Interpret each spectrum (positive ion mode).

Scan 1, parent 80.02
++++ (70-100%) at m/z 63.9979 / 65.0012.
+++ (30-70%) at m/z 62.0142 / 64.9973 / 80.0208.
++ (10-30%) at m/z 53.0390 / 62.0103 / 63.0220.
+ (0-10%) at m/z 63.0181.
No annotation. It comes off at 25.9 min.

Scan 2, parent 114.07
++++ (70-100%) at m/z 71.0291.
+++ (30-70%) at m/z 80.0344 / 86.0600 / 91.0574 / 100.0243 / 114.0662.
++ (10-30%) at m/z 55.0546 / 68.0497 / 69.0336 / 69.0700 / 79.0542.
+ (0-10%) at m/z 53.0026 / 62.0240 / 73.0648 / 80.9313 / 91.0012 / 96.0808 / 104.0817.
No confident match or formula. It comes off at 25.9 min.

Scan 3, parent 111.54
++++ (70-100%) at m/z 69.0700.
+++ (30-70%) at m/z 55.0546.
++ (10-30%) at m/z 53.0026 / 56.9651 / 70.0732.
No confident match or formula. It comes off at 25.9 min.

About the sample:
Instrument: Q Exactive
Run type: standard
Material: metabolite standard mixture 3 (sugars, organic acids, phosphates, nucleotides)
Method: MS/MS fragmentation, positive mode
Dataset: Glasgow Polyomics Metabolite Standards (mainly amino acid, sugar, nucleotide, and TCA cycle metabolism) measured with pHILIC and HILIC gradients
